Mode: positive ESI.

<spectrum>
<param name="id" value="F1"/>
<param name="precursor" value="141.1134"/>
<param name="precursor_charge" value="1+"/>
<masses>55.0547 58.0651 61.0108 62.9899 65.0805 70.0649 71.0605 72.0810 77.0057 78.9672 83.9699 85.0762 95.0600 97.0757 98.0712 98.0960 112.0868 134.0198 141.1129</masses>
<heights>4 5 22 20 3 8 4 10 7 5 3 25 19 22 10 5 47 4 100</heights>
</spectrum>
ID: Low-mass fragments fit 112.0868 C5H10N3+, 98.0960 C6H12N+, 98.0712 C4H8N3+, 97.0757 C5H9N2+, 95.0600 C5H7N2+, 85.0762 C4H9N2+, 72.0810 C4H10N+, 71.0605 C3H7N2+, 70.0649 C4H8N+, 58.0651 C3H8N+. Formula: undetermined. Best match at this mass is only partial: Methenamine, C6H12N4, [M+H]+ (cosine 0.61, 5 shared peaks). RT 7.5 min.

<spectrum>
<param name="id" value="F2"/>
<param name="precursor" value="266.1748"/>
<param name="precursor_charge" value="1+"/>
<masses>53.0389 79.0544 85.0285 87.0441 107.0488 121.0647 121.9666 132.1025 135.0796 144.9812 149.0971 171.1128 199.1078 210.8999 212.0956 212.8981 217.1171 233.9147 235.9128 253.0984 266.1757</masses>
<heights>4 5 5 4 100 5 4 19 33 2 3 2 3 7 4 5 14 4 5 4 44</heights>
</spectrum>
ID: Low-mass fragments fit 132.1025 C6H14NO2+, 121.0647 C8H9O+, 107.0488 C7H7O+, 85.0285 C4H5O2+, 79.0544 C6H7+. Formula: undetermined. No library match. RT 7.5 min.

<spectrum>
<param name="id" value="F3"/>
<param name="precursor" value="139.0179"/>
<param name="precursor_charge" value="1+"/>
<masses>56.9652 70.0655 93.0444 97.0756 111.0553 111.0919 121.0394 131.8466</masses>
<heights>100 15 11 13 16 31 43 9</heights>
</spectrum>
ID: Reads as inorganic or metal-containing ion. Confidence 0.80. RT 7.6 min.

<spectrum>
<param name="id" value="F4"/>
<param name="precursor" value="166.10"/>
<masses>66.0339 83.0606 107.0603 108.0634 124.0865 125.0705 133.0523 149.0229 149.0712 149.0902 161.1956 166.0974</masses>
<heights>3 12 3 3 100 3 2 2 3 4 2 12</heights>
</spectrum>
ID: Formula: undetermined. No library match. RT 7.6 min.

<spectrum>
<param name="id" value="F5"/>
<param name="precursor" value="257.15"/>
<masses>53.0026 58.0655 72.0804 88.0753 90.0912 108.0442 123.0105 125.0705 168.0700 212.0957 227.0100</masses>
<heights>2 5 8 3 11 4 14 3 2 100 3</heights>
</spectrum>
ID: Low-mass fragments fit 90.0912 C4H12NO+, 72.0804 C4H10N+. Formula: undetermined. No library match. RT 7.6 min.

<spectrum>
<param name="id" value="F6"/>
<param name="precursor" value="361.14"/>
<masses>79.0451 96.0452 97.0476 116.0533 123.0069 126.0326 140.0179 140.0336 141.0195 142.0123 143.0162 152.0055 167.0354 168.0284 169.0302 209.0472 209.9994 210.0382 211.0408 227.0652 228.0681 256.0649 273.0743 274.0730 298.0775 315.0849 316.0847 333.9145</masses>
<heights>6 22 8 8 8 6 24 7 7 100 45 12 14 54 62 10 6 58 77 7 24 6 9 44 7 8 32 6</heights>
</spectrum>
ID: Formula: undetermined. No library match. RT 7.8 min.

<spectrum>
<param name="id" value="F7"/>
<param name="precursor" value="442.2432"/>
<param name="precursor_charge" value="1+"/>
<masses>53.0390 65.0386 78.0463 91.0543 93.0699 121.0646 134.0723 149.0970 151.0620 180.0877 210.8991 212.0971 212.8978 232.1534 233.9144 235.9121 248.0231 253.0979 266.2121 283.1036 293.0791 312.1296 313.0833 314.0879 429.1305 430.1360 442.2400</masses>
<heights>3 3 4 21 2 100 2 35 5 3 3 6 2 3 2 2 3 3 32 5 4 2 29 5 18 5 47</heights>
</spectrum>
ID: Low-mass fragments fit 121.0646 C8H9O+, 91.0543 C7H7+. Formula: undetermined. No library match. RT 8.0 min.

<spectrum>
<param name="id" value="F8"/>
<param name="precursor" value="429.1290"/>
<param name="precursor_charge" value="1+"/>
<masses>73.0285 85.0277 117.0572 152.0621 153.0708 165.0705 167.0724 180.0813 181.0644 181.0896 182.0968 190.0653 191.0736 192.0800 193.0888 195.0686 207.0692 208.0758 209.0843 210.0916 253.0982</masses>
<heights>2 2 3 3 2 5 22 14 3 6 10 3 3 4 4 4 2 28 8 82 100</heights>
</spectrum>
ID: Low-mass fragments fit 165.0705 C13H9+. Formula: undetermined. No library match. RT 8.0 min.

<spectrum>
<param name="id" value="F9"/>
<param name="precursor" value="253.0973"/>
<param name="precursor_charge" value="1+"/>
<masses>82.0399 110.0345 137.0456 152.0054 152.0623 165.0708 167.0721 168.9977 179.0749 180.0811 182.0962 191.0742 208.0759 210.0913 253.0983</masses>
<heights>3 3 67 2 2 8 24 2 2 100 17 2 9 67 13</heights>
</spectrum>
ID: Formula: undetermined. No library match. RT 8.1 min.

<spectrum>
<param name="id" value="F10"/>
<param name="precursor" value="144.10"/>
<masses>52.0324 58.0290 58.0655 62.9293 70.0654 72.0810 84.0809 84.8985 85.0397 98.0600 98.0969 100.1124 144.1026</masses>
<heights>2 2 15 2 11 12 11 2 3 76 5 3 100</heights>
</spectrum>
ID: Low-mass fragments fit 98.0600 C5H8NO+, 72.0810 C4H10N+, 70.0654 C4H8N+. Formula: undetermined. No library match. RT 8.1 min.

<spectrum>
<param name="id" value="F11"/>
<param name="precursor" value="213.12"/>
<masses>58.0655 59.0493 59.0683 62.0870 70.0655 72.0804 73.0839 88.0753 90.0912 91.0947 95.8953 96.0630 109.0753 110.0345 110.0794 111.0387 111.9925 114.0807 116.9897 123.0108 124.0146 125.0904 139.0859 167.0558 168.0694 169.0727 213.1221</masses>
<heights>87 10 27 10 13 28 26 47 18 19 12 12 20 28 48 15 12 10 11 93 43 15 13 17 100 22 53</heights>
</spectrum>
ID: Low-mass fragments fit 90.0912 C4H12NO+, 88.0753 C4H10NO+, 72.0804 C4H10N+, 70.0655 C4H8N+, 59.0493 C3H7O+, 58.0655 C3H8N+. Formula: undetermined. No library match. RT 8.2 min.

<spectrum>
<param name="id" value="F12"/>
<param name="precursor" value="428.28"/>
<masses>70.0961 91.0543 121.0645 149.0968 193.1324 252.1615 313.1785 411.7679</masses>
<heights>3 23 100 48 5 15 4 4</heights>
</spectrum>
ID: Low-mass fragments fit 121.0645 C8H9O+, 91.0543 C7H7+. Formula: undetermined. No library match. RT 8.3 min.

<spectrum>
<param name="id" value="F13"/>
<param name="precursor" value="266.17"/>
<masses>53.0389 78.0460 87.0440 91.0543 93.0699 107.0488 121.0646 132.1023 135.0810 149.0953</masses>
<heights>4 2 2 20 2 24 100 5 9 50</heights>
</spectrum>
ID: Low-mass fragments fit 91.0543 C7H7+. Formula: undetermined. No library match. RT 8.3 min.

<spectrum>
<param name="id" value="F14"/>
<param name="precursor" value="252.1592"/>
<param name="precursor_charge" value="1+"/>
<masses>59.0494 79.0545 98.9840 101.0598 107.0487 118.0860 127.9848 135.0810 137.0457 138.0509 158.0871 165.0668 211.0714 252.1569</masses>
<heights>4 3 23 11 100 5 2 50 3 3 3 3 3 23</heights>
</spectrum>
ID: Low-mass fragments fit 135.0810 C9H11O+, 118.0860 C5H12NO2+, 101.0598 C5H9O2+. Formula: undetermined. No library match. RT 8.4 min.

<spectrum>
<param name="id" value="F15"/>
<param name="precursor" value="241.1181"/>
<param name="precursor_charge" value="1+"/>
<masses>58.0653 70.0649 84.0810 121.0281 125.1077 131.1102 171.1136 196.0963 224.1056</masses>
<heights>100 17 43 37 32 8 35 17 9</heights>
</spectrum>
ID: Low-mass fragments fit 125.1077 C7H13N2+, 84.0810 C5H10N+, 70.0649 C4H8N+, 58.0653 C3H8N+. Formula: undetermined. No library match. RT 8.5 min.

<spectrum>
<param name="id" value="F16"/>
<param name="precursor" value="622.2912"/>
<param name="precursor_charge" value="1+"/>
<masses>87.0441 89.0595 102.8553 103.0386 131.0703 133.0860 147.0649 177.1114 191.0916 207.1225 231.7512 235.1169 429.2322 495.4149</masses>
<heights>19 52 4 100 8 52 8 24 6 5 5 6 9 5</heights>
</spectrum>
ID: Low-mass fragments fit 133.0860 C6H13O3+, 131.0703 C6H11O3+, 103.0386 C4H7O3+, 89.0595 C4H9O2+, 87.0441 C4H7O2+. Formula: undetermined. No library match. RT 8.5 min.

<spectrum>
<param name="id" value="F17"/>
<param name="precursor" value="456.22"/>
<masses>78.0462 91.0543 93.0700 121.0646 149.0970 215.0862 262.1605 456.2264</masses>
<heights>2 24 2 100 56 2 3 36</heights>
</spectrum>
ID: Low-mass fragments fit 121.0646 C8H9O+, 91.0543 C7H7+. Formula: undetermined. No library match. RT 8.6 min.

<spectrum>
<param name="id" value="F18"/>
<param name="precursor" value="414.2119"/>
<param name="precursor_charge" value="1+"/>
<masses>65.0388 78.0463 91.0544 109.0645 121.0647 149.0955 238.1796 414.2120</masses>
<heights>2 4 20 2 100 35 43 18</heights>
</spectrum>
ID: Low-mass fragments fit 121.0647 C8H9O+, 91.0544 C7H7+. Formula: undetermined. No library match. RT 8.6 min.

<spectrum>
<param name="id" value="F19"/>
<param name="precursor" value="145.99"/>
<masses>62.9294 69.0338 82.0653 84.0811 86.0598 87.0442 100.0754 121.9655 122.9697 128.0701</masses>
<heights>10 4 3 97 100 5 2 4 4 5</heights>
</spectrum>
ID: Reads as copper adduct ion (CuC4H7N2+). This scan alone may not settle the call. Confidence 0.74. RT 8.7 min.

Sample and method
Organism or sample type: Homo sapiens
Acquired on: Q Exactive
Smoking: ExSmoker
Extract: chloroform/methanol/water (1:3:1)
Material: urine
Clinical group: resistant hypertension patients
Method: pHILIC, Q Exactive, positive mode MS/MS
Dataset: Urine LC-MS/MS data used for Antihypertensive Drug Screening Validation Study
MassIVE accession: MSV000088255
